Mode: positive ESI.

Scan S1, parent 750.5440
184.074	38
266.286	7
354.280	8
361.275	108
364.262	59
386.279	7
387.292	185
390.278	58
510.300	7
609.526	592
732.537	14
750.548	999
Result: Ion formula probably C43H77NO7P+. This scan alone may not settle the call. Estimated probability 0.76. Elutes at 6.7 min.

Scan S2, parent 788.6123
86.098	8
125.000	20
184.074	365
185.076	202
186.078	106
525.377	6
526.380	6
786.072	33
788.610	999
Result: Ion formula probably C44H85NO8P+. What was isolated is the M+2 isotope of that ion. Estimated probability 0.76. Elutes at 7.1 min.

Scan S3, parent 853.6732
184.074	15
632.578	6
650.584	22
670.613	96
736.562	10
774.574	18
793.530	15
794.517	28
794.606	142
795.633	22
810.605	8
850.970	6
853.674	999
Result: Likely the lipid SM 42:1;O3 (C47H95N2O7P, [M+Na]+). Another ion of the same compound would help confirm this. Estimated probability 0.80. Elutes at 7.6 min.

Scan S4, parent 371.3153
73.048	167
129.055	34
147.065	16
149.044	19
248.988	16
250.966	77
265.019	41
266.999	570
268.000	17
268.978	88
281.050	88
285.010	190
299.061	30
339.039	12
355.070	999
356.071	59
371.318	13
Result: Ion formula probably C22H43O4+. This spectrum alone may not be enough to confirm it. Some main peaks are unassigned, so the spectrum may be mixed. Elutes at 8.3 min.

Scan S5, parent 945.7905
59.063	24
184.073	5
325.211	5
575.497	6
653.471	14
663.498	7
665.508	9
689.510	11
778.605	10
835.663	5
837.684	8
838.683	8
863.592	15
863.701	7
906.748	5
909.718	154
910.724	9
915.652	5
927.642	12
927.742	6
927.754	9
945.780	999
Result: Ion formula probably C57H105N2O8+. Another ion of the same compound would help confirm this. Elutes at 8.6 min.

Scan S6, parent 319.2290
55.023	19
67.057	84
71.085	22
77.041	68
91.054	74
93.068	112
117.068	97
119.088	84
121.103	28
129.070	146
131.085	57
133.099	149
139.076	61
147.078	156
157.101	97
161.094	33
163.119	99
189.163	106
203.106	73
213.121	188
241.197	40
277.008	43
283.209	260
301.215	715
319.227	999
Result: Assigned ions: 301.215 C20H29O2+, 203.106 C13H15O2+, 189.163 C14H21+, 157.101 C12H13+, 129.070 C10H9+, 91.054 C7H7+. Likely formula C20H30O3 ([M+H]+, ion C20H31O3+). Elutes at 8.6 min.

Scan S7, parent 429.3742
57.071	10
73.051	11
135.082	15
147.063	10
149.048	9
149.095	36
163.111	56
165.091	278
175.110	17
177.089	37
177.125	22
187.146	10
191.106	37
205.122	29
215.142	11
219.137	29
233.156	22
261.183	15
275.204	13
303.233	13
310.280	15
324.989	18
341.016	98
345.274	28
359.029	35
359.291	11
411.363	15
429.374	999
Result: Peaks explained: 261.183 C17H25O2+, 219.137 C14H19O2+, 205.122 C13H17O2+, 191.106 C12H15O2+, 165.091 C10H13O2+, 163.111 C11H15O+. Likely formula C29H48O2 ([M+H]+, ion C29H49O2+). Class: Prenol lipids. Estimated probability 0.82. Elutes at 8.9 min.
Chance of each structure for C29H48O2 [M+H]+: Cc1c(C)c2c(c(C)c1O)C=CC(C)(CCCC(C)CCCC(C)CCCC(C)C)O2, p=0.30; C=C(C)C(CCC(C)CCCC(C)C)CCC1(C)CCc2c(C)c(O)c(C)c(C)c2O1, p=0.06; other, p=0.64

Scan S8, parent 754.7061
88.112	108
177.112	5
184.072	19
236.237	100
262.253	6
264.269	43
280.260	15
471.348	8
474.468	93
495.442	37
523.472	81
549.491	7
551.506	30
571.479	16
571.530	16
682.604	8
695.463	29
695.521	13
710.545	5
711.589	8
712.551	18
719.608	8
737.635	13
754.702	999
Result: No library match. Candidate ion formulas, none certain: C50H92NO3+ 0.19. Fragments with one fitting formula: 88.112 C5H14N+. Elutes at 9.1 min.

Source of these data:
This injection: run type: pooled QC
Data set: Metabolomics Workbench ST000686 - GNPS - Lipodomics and Gestational bisphenol A (BPA) exposure
Accession: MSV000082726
